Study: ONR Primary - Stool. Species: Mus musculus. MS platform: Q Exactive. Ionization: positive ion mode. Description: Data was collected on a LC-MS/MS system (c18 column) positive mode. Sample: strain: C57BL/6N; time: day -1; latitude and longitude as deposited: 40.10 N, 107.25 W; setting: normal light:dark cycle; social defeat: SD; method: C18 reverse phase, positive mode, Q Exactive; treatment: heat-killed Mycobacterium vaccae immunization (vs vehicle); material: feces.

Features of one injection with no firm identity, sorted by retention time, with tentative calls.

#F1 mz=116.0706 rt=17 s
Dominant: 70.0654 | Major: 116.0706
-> [M+H]+ of C5H9NO2; probably Proline, O=C(O)C1CCCN1 or a near isomer. Estimated probability 0.81.
Chance of each structure for C5H9NO2 [M+H]+: Proline, O=C(O)C1CCCN1 (46%); other (54%)
Peak assignments: 116.0706: precursor; 70.0654: C4H8N+ loss of CH2O2

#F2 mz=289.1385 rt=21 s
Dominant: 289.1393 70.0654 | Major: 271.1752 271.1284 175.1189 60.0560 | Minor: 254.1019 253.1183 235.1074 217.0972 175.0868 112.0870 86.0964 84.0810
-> Ion C12H21N2O6+, likely [M+H]+ of C12H20N2O6; structure open. Estimated probability 0.73.
Chance of each structure for C12H20N2O6 [M+H]+: 4-[6-(2,3,4-trihydroxybutyl)pyrazin-2-yl]butane-1,2,3-triol, OCC(O)C(O)Cc1cncc(CC(O)C(O)CO)n1 (10%); 4-[5-(2,3,4-trihydroxybutyl)pyrazin-2-yl]butane-1,2,3-triol, OCC(O)C(O)Cc1cnc(CC(O)C(O)CO)cn1 (in silico) (5%); 1-[5-(3,4-dihydroxybutyl)pyrazin-2-yl]butane-1,2,3,4-tetrol, OCC(O)CCc1cnc(C(O)C(O)C(O)CO)cn1 (5%); OCC(O)CC(O)c1cnc(CC(O)C(O)CO)cn1 (4%); other (76%)
Peak assignments: 289.1393: precursor; 271.1284: C12H19N2O5+ loss of H2O; 254.1019: C12H16NO5+ loss of H2O + NH3; 253.1183: C12H17N2O4+ loss of 2 H2O; 235.1074: C12H15N2O3+ loss of 3 H2O; 217.0972: C12H13N2O2+ loss of H8O4; 175.0868: C10H11N2O+; 86.0964: C5H12N+; 84.0810: C5H10N+; 70.0654: C4H8N+

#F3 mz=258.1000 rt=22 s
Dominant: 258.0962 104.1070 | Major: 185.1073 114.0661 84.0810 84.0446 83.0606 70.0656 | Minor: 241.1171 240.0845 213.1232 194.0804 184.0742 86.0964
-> Fragments with one fitting formula: 114.0661 C4H8N3O+, 104.1070 C5H14NO+, 86.0964 C5H12N+, 84.0810 C5H10N+, 84.0446 C4H6NO+, 83.0606 C4H7N2+, 70.0656 C4H8N+. Formula candidates: C11H17ClN3O2+ (58% of fragment height).

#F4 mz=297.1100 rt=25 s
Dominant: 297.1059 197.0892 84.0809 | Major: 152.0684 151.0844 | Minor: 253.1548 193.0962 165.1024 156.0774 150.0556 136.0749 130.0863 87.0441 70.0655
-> Fragments with one fitting formula: 165.1024 C9H13N2O+, 130.0863 C6H12NO2+, 87.0441 C4H7O2+, 84.0809 C5H10N+, 70.0655 C4H8N+.

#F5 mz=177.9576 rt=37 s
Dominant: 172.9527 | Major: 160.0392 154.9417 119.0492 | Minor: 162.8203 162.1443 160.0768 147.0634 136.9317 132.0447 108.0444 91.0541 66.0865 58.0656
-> Unassigned.

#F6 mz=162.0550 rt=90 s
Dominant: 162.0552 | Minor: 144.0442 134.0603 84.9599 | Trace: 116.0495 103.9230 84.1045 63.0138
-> Ion C9H8NO2+, likely [M+H]+ of C9H7NO2; structure open. Estimated probability 0.88.
Peak assignments: 162.0552: precursor; 144.0442: C9H6NO+ loss of H2O; 134.0603: C8H8NO+ loss of CO; 116.0495: C8H6N+ loss of CH2O2

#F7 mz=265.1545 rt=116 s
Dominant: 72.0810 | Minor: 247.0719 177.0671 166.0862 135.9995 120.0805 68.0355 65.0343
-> Tentatively Valylphenylalanine, CC(C)C(N)C(=O)NC(Cc1ccccc1)C(=O)O or a related isomer (C14H20N2O3, [M+H]+). Estimated probability 0.50.
Chance of each structure for C14H20N2O3 [M+H]+: Valylphenylalanine, CC(C)C(N)C(=O)NC(Cc1ccccc1)C(=O)O (50%); other (50%)
Peak assignments: 166.0862: C9H12NO2+ loss of C5H9NO; 120.0805: C8H10N+; 72.0810: C4H10N+

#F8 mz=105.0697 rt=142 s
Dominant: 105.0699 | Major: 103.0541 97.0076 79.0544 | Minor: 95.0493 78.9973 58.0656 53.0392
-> Composition C8H9+; not identified further.

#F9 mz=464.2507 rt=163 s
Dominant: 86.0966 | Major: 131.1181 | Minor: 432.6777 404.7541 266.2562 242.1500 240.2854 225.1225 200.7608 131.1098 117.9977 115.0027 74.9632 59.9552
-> Ion C22H34N5O6+, likely [M+H]+ of C22H33N5O6; structure open. This scan alone may not settle the call. Estimated probability 0.91.
Chance of each structure for C22H33N5O6 [M+H]+: CC(C)CC(N)C(=O)NC(CCC(N)=O)C(=O)NCC(=O)NC(Cc1ccccc1)C(=O)O (in silico) (12%); CCC(C)C(N)C(=O)NC(CCC(N)=O)C(=O)NCC(=O)NC(Cc1ccccc1)C(=O)O (in silico) (3%); other (85%)
Peak assignments: 242.1500: C11H20N3O3+; 131.1181: C6H15N2O+; 115.0027: C4H3O4+; 86.0966: C5H12N+

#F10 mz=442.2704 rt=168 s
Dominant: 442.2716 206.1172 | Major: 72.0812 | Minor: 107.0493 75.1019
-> Best ion formula, uncertain: C25H36N3O4+. Estimated probability 0.64.
Chance of each structure for C25H35N3O4 [M+H]+: CCCCC(NC(=O)c1[nH]c2c(c1C)C(O)CC(C)(C)C2)C(=O)NCc1ccccc1O (11%); other (89%)
Peak assignments: 442.2716: precursor; 206.1172: C12H16NO2+; 107.0493: C7H7O+; 72.0812: C4H10N+

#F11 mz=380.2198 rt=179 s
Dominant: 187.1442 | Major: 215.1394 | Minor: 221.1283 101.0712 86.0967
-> Fragments with one fitting formula: 101.0712 C4H9N2O+, 86.0967 C5H12N+.

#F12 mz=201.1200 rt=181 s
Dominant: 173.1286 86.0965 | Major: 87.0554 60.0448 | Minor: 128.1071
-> Fragments with one fitting formula: 128.1071 C7H14NO+, 86.0965 C5H12N+, 60.0448 C2H6NO+.

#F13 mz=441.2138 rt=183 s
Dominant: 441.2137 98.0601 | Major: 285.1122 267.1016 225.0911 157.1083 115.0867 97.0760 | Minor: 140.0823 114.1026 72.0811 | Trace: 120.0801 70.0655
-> Ion C23H29N4O5+, likely [M+H]+ of C23H28N4O5; structure open. Estimated probability 0.76.
Chance of each structure for C23H28N4O5 [M+H]+: N=C(N)NCCCCNC(=O)C1c2cc(CCC(=O)O)ccc2OC1c1ccc(O)cc1 (in silico) (13%); N=C(N)NCCCCNC(=O)C1C(c2ccc(O)cc2)C(C(=O)O)C1c1ccc(O)cc1 (in silico) (3%); other (84%)
Peak assignments: 441.2137: precursor; 285.1122: C17H17O4+; 267.1016: C17H15O3+; 225.0911: C15H13O2+; 157.1083: C6H13N4O+; 140.0823: C6H10N3O+; 120.0801: C8H10N+; 115.0867: C5H11N2O+; 114.1026: C5H12N3+; 98.0601: C5H8NO+; 97.0760: C5H9N2+; 72.0811: C4H10N+; 70.0655: C4H8N+

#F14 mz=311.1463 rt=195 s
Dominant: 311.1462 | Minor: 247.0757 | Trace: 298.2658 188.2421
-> Composition C14H24NaO6+; not identified further. This scan alone may not settle the call.

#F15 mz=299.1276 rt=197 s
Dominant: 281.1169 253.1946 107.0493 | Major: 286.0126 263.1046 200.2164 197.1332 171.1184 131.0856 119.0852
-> Ion C18H19O4+, likely [M+H]+ of C18H18O4; structure open. Estimated probability 0.70.
Chance of each structure for C18H18O4 [M+H]+: Enterolactone, O=C1OCC(Cc2cccc(O)c2)C1Cc1cccc(O)c1 (18%); other (82%)
Peak assignments: 281.1169: C18H17O3+ loss of H2O; 197.1332: C15H17+; 131.0856: C10H11+; 119.0852: C9H11+; 107.0493: C7H7O+

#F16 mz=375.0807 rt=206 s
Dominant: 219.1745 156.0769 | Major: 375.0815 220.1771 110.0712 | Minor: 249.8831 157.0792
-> Fragments with one fitting formula: 156.0769 C6H10N3O2+, 110.0712 C5H8N3+.

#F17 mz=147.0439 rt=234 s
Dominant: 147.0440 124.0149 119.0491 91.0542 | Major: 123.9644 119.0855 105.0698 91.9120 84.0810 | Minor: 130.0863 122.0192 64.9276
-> Neutral losses: CO to 119.0491. Fragments with one fitting formula: 91.0542 C7H7+, 84.0810 C5H10N+.

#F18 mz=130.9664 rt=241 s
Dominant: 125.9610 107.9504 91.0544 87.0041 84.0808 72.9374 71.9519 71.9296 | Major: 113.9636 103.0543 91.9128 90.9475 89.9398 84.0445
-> Likely inorganic or metal-containing ion. Estimated probability 0.80.

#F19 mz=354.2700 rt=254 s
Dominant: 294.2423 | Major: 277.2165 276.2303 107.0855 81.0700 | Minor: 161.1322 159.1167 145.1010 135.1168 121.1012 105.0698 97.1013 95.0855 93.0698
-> Fragments with one fitting formula: 145.1010 C11H13+, 135.1168 C10H15+, 121.1012 C9H13+, 107.0855 C8H11+, 105.0698 C8H9+, 97.1013 C7H13+, 95.0855 C7H11+, 93.0698 C7H9+, 81.0700 C6H9+.

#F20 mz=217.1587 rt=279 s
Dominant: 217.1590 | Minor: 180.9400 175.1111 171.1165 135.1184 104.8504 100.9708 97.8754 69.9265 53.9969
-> Best ion formula, uncertain: C15H21O+.

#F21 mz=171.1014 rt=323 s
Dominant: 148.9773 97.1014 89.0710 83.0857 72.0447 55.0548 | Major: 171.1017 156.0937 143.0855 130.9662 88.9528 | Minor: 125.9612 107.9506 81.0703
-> Best ion formula, uncertain: C9H15O3+. The call may need more than this one scan.

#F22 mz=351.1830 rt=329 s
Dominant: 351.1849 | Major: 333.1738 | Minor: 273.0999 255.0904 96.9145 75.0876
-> Best ion formula, uncertain: C19H28ClN2O2+. Estimated probability 0.55.
Peak assignments: 351.1849: precursor; 333.1738: C19H26ClN2O+ loss of H2O; 255.0904: C12H16ClN2O2+ loss of C7H12

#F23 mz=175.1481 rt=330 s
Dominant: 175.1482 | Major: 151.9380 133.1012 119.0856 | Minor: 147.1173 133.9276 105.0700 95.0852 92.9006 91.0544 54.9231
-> Composition C13H19+; not identified further. Estimated probability 1.00.
Peak assignments: 175.1482: precursor; 147.1173: C11H15+ loss of C2H4; 133.1012: C10H13+ loss of C3H6; 119.0856: C9H11+ loss of C4H8; 105.0700: C8H9+ loss of C5H10; 95.0852: C7H11+ loss of C6H8; 91.0544: C7H7+ loss of C6H12

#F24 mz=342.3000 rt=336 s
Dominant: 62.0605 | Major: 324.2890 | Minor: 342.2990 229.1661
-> A weak lead: NAE 18:1;O, C20H39NO3, [M+H]+. Estimated probability 0.51.
Peak assignments: 342.2990: precursor; 324.2890: C20H38NO2+ loss of H2O; 62.0605: C2H8NO+

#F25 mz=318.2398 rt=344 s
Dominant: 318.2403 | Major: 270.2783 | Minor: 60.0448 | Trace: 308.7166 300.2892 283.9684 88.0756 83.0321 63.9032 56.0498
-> Fragments with one fitting formula: 88.0756 C4H10NO+, 60.0448 C2H6NO+, 56.0498 C3H6N+.

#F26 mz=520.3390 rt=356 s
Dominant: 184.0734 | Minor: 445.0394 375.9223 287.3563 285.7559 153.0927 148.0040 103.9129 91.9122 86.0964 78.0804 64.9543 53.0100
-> Probably LPC 18:2, C26H50NO7P, as [M+H]+. Estimated probability 0.73.
Peak assignments: 184.0734: C5H15NO4P+; 86.0964: C5H12N+

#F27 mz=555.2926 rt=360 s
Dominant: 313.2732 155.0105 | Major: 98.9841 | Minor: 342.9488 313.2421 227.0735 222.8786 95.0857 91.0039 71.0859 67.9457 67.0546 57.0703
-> A weak lead: LPI 16:0, C25H49O12P, [M+H-H2O]+. Estimated probability 0.63.
Peak assignments: 313.2732: C19H37O3+; 155.0105: C3H8O5P+; 98.9841: H4O4P+; 95.0857: C7H11+; 71.0859: C5H11+; 67.0546: C5H7+; 57.0703: C4H9+

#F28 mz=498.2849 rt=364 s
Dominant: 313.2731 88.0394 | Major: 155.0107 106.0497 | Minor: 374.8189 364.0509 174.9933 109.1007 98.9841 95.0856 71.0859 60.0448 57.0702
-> A weak lead: LPS 16:0, C22H44NO9P, [M+H]+. Estimated probability 0.53.
Peak assignments: 313.2731: C19H37O3+; 155.0107: C3H8O5P+; 109.1007: C8H13+; 106.0497: C3H8NO3+; 98.9841: H4O4P+; 95.0856: C7H11+; 88.0394: C3H6NO2+; 71.0859: C5H11+; 60.0448: C2H6NO+; 57.0702: C4H9+

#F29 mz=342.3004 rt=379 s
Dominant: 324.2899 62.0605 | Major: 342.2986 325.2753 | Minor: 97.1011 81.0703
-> Ion C20H40NO3+, likely [M+H]+ of C20H39NO3; structure open. Estimated probability 0.93.
Peak assignments: 342.2986: precursor; 325.2753: C20H37O3+ loss of NH3; 324.2899: C20H38NO2+ loss of H2O; 97.1011: C7H13+; 81.0703: C6H9+; 62.0605: C2H8NO+
